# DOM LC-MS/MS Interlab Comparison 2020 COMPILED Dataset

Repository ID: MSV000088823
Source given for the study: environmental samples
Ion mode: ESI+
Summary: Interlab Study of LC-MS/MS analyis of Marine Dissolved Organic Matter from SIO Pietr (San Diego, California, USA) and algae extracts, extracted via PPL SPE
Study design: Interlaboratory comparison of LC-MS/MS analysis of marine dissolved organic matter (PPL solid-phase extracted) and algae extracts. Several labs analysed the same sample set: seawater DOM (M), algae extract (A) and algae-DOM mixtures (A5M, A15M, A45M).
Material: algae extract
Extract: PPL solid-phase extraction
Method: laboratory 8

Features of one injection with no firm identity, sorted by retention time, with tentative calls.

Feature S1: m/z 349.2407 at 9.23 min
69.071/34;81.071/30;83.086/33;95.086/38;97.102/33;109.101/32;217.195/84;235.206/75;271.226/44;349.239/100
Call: Tentative composition C18H37O4S+. This ion alone may not settle the call.
Peak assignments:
m/z 349.239 C18H37O4S+ precursor
m/z 271.226 C16H31O3+ (loss of C2H6OS)
m/z 235.206 C16H27O+
m/z 217.195 C16H25+
m/z 109.101 C8H13+
m/z 97.102 C7H13+
m/z 95.086 C7H11+
m/z 83.086 C6H11+
m/z 81.071 C6H9+
m/z 69.071 C5H9+

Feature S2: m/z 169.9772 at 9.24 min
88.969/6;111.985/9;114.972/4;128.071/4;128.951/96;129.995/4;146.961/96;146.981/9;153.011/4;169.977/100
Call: Reads as inorganic or metal-containing ion.

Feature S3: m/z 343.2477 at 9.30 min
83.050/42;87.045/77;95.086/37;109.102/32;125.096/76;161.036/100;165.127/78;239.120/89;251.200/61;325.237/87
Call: Ion formula C19H35O5+; adduct and structure open.
Peak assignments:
m/z 325.237 C19H33O4+ (loss of H2O)
m/z 251.200 C16H27O2+ (loss of C3H8O3)
m/z 165.127 C11H17O+
m/z 125.096 C8H13O+
m/z 109.102 C8H13+
m/z 95.086 C7H11+
m/z 87.045 C4H7O2+
m/z 83.050 C5H7O+

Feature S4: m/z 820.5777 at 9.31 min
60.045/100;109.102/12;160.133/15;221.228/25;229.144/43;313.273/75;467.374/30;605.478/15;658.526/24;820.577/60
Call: Precursor loses C6H10O5 to 658.526. Fragments with one fitting formula: 160.133 C8H18NO2+, 109.102 C8H13+. No confident formula. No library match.

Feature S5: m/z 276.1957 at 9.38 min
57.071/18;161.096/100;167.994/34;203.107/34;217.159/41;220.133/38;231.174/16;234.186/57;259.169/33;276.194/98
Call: Precursor loses NH3 to 259.169, C2H2O to 234.186, CH3NO to 231.174, C4H8 to 220.133. Candidate ion formulas, none certain: C17H26NO2+ 0.88. Assuming C17H26NO2+: peaks explained: 259.169 C17H23O2+, 234.186 C15H24NO+, 231.174 C16H23O+, 220.133 C13H18NO2+, 217.159 C15H21O+, 203.107 C13H15O2+, 161.096 C11H13O+, 57.071 C4H9+. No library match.

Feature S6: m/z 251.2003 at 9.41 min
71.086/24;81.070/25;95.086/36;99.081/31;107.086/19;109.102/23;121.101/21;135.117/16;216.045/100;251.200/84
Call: Ion formula C16H27O2+; adduct and structure open.
Peak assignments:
m/z 251.200 C16H27O2+ precursor
m/z 135.117 C10H15+
m/z 121.101 C9H13+
m/z 109.102 C8H13+
m/z 107.086 C8H11+
m/z 99.081 C6H11O+
m/z 95.086 C7H11+
m/z 81.070 C6H9+
m/z 71.086 C5H11+

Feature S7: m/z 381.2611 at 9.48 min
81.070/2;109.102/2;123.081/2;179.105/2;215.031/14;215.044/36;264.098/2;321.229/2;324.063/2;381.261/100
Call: Tentative composition C20H38NaO5+. This ion alone may not settle the call.

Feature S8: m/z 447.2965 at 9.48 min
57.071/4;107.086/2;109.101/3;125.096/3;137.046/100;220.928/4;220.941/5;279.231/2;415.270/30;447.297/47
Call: Fragments with one fitting formula: 137.046 C5H5N4O+. Candidate ion formulas, none certain: C24H39N4O4+ 0.17. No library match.

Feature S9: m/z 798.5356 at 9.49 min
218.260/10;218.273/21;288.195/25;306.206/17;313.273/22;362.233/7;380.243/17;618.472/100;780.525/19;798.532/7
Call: Tentative composition C43H76NO12+.
Peak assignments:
m/z 798.532 C43H76NO12+ precursor
m/z 780.525 C43H74NO11+ (loss of H2O)
m/z 618.472 C37H64NO6+
m/z 362.233 C21H32NO4+
m/z 313.273 C19H37O3+
m/z 306.206 C18H28NO3+

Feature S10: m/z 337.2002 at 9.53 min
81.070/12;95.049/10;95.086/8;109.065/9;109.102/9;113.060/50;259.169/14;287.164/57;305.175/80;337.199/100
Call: Precursor loses CH4O to 305.175. Candidate ion formulas, none certain: C19H29O5+ 0.76. Assuming C19H29O5+: fragments: 305.175 C18H25O4+, 287.164 C18H23O3+, 259.169 C17H23O2+, 113.060 C6H9O2+, 109.102 C8H13+, 109.065 C7H9O+, 95.086 C7H11+, 95.049 C6H7O+, 81.070 C6H9+. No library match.

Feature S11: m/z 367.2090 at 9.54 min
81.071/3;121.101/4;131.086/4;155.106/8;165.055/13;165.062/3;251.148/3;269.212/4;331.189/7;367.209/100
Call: Tentative composition C18H32NaO6+. This ion alone may not settle the call.
Peak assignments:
m/z 367.209 C18H32NaO6+ precursor
m/z 269.212 C16H29O3+ (loss of C2H3NaO3)
m/z 165.055 C9H9O3+
m/z 155.106 C9H15O2+
m/z 131.086 C10H11+
m/z 121.101 C9H13+
m/z 81.071 C6H9+

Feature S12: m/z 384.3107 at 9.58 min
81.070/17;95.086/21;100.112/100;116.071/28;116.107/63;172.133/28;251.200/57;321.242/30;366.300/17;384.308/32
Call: Tentative composition C22H42NO4+.
Peak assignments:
m/z 384.308 C22H42NO4+ precursor
m/z 251.200 C16H27O2+
m/z 172.133 C9H18NO2+
m/z 116.107 C6H14NO+
m/z 116.071 C5H10NO2+
m/z 100.112 C6H14N+
m/z 95.086 C7H11+
m/z 81.070 C6H9+

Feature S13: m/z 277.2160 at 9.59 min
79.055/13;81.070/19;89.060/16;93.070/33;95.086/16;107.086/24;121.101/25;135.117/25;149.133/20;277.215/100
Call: Candidate ion formulas, none certain: C18H29O2+ 0.91. Assuming C18H29O2+: fragment formulas: 149.133 C11H17+, 135.117 C10H15+, 121.101 C9H13+, 107.086 C8H11+, 95.086 C7H11+, 93.070 C7H9+, 81.070 C6H9+, 79.055 C6H7+. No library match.

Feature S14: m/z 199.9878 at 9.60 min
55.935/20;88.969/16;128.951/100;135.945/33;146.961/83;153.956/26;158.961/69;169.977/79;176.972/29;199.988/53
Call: Reads as inorganic or metal-containing ion.

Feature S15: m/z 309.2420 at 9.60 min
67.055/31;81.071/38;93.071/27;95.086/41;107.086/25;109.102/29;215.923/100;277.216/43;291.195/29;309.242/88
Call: C19H33O3+; most likely C19H32O3 as [M+H]+. No structure assigned.
Peak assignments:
m/z 309.242 C19H33O3+ precursor
m/z 277.216 C18H29O2+ (loss of CH4O)
m/z 109.102 C8H13+
m/z 107.086 C8H11+
m/z 95.086 C7H11+
m/z 93.071 C7H9+
m/z 81.071 C6H9+
m/z 67.055 C5H7+

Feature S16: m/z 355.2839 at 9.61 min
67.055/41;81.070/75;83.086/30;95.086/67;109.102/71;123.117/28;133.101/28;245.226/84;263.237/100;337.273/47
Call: C21H39O4+; most likely C21H38O4 as [M+H]+. No structure assigned.
Peak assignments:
m/z 263.237 C18H31O+ (loss of C3H8O3)
m/z 245.226 C18H29+
m/z 133.101 C10H13+
m/z 123.117 C9H15+
m/z 109.102 C8H13+
m/z 95.086 C7H11+
m/z 83.086 C6H11+
m/z 81.070 C6H9+
m/z 67.055 C5H7+

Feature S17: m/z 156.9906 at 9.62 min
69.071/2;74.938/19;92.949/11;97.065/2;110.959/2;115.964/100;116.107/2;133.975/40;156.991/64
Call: Reads as inorganic or metal-containing ion.

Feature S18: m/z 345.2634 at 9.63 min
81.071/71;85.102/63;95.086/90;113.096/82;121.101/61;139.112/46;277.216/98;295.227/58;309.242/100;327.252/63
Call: A weak lead: FA 18:1;O3 methyl ester, C19H36O5, [M+H]+.
Peak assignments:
m/z 309.242 C19H33O3+ (loss of 2 H2O)
m/z 295.227 C18H31O3+ (loss of CH6O2)
m/z 277.216 C18H29O2+ (loss of CH8O3)
m/z 139.112 C9H15O+
m/z 121.101 C9H13+
m/z 113.096 C7H13O+
m/z 95.086 C7H11+
m/z 85.102 C6H13+
m/z 81.071 C6H9+

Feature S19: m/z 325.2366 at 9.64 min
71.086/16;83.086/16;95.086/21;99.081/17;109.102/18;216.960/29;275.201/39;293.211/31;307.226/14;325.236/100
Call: Precursor loses H2O to 307.226, CH4O to 293.211. Fragments with one fitting formula: 109.102 C8H13+, 99.081 C6H11O+, 95.086 C7H11+, 83.086 C6H11+. No confident formula. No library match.

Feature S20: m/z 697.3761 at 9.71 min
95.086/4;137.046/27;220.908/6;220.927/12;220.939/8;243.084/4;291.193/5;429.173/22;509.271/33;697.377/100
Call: Tentative composition C34H58NaO13+. This scan alone may not settle the call.
Peak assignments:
m/z 697.377 C34H58NaO13+ precursor
m/z 509.271 C25H42NaO9+
m/z 429.173 C18H30NaO10+
m/z 291.193 C16H28NaO3+
m/z 243.084 C9H16NaO6+
m/z 95.086 C7H11+

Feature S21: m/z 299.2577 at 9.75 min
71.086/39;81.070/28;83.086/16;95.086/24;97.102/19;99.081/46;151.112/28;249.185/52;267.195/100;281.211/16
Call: C18H35O3+; most likely C18H34O3 as [M+H]+. No structure assigned.
Peak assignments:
m/z 151.112 C10H15O+
m/z 99.081 C6H11O+
m/z 97.102 C7H13+
m/z 95.086 C7H11+
m/z 83.086 C6H11+
m/z 81.070 C6H9+
m/z 71.086 C5H11+

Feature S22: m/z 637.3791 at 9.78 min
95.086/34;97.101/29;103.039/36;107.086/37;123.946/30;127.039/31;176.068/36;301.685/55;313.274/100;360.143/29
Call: Tentative composition C31H57O13+.
Peak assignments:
m/z 360.143 C16H24O9+•
m/z 313.274 C19H37O3+
m/z 127.039 C6H7O3+
m/z 107.086 C8H11+
m/z 103.039 C4H7O3+
m/z 97.101 C7H13+
m/z 95.086 C7H11+

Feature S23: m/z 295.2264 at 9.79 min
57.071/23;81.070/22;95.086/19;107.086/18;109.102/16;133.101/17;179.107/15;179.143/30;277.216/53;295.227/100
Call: C18H31O3+; most likely C18H30O3 as [M+H]+. No structure assigned.
Peak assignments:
m/z 295.227 C18H31O3+ precursor
m/z 277.216 C18H29O2+ (loss of H2O)
m/z 179.143 C12H19O+
m/z 179.107 C11H15O2+
m/z 133.101 C10H13+
m/z 109.102 C8H13+
m/z 107.086 C8H11+
m/z 95.086 C7H11+
m/z 81.070 C6H9+
m/z 57.071 C4H9+

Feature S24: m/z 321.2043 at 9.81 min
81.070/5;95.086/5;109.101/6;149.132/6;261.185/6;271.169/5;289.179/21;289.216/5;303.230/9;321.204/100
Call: Precursor loses CH4O to 289.179, C2H4O2 to 261.185. Fragments with one fitting formula: 149.132 C11H17+, 109.101 C8H13+, 95.086 C7H11+, 81.070 C6H9+. No confident formula. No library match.

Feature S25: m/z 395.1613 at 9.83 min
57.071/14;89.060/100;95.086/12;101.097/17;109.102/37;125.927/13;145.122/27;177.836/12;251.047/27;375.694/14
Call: C20H28O6P+; most likely C20H27O6P as [M+H]+. No structure assigned. This scan alone may not settle the call.
Peak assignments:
m/z 251.047 C12H12O4P+
m/z 145.122 C8H17O2+
m/z 109.102 C8H13+
m/z 101.097 C6H13O+
m/z 95.086 C7H11+
m/z 89.060 C4H9O2+
m/z 57.071 C4H9+
Chance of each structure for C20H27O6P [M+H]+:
CCCCOCCOCCOP(=O)(Oc1ccccc1)Oc1ccccc1 (in silico), p=16%
something else, p=84%

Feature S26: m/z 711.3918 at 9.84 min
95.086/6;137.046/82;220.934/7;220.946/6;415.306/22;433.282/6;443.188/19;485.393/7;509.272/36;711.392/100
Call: Ion formula C35H60NaO13+; adduct and structure open. This scan alone may not settle the call.

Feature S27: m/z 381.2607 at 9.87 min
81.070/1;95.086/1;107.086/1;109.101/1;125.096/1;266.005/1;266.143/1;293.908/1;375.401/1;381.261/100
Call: Tentative composition C20H38NaO5+. This ion alone may not settle the call.
Peak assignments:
m/z 381.261 C20H38NaO5+ precursor
m/z 125.096 C8H13O+
m/z 109.101 C8H13+
m/z 107.086 C8H11+
m/z 95.086 C7H11+
m/z 81.070 C6H9+

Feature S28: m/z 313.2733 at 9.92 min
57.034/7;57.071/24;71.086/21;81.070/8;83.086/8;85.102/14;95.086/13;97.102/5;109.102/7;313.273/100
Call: Probably MG 16:0, C19H38O4, as [M+H-H2O]+.
Peak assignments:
m/z 313.273 C19H37O3+ precursor
m/z 109.102 C8H13+
m/z 97.102 C7H13+
m/z 95.086 C7H11+
m/z 85.102 C6H13+
m/z 83.086 C6H11+
m/z 81.070 C6H9+
m/z 71.086 C5H11+
m/z 57.071 C4H9+
m/z 57.034 C3H5O+

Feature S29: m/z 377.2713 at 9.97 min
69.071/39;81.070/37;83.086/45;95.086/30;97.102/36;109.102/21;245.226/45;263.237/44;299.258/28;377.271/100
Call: Fragments with one fitting formula: 109.102 C8H13+, 97.102 C7H13+, 95.086 C7H11+, 81.070 C6H9+. No confident formula. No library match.

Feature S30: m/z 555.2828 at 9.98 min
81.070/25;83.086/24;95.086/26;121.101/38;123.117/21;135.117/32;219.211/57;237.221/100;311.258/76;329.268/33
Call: C25H47O11S+; most likely C25H46O11S as [M+H]+. No structure assigned. Likely class: Glycerolipids.
Peak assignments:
m/z 311.258 C19H35O3+
m/z 237.221 C16H29O+
m/z 219.211 C16H27+
m/z 135.117 C10H15+
m/z 123.117 C9H15+
m/z 121.101 C9H13+
m/z 95.086 C7H11+
m/z 83.086 C6H11+
m/z 81.070 C6H9+

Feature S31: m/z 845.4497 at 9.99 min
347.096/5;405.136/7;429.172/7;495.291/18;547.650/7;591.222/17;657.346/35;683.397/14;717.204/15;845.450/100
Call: Tentative composition C40H70NaO17+. This ion alone may not settle the call.

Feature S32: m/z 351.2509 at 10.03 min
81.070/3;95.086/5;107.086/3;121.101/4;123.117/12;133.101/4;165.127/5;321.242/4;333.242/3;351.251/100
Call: Tentative composition C19H36NaO4+. This ion alone may not settle the call.
Peak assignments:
m/z 351.251 C19H36NaO4+ precursor
m/z 165.127 C11H17O+
m/z 133.101 C10H13+
m/z 123.117 C9H15+
m/z 121.101 C9H13+
m/z 107.086 C8H11+
m/z 95.086 C7H11+
m/z 81.070 C6H9+

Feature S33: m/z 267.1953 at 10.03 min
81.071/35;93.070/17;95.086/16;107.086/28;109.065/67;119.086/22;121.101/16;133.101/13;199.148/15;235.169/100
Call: A weak lead: FA 15:3;O methyl ester, C16H26O3, [M+H]+.
Peak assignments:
m/z 235.169 C15H23O2+ (loss of CH4O)
m/z 199.148 C15H19+ (loss of CH8O3)
m/z 133.101 C10H13+
m/z 121.101 C9H13+
m/z 119.086 C9H11+
m/z 109.065 C7H9O+
m/z 107.086 C8H11+
m/z 95.086 C7H11+
m/z 93.070 C7H9+
m/z 81.071 C6H9+

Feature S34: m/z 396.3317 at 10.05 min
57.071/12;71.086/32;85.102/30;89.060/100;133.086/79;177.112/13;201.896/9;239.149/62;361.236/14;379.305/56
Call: [M+NH4]+ of C20H42O6; a weak lead is 2-[2-[2-[2-(2-decoxyethoxy)ethoxy]ethoxy]ethoxy]ethanol, CCCCCCCCCCOCCOCCOCCOCCOCCO or something close to it. Likely class: Organooxygen compounds.
Peak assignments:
m/z 379.305 C20H43O6+ (loss of NH3)
m/z 239.149 C10H23O6+
m/z 177.112 C8H17O4+
m/z 133.086 C6H13O3+
m/z 89.060 C4H9O2+
m/z 85.102 C6H13+
m/z 71.086 C5H11+
m/z 57.071 C4H9+
Chance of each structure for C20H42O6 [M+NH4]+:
2-[2-[2-[2-(2-decoxyethoxy)ethoxy]ethoxy]ethoxy]ethanol, CCCCCCCCCCOCCOCCOCCOCCOCCO, p=50%
CCCCC(C)CCCCOCCOCCOCCOCCOCCO, p=6%
CCCCCCC(C)CCOCCOCCOCCOCCOCCO, p=5%
CC(C)CCCCCCCOCCOCCOCCOCCOCCO, p=4%
CCCCCC(C)CCCOCCOCCOCCOCCOCCO, p=4%
something else, p=31%
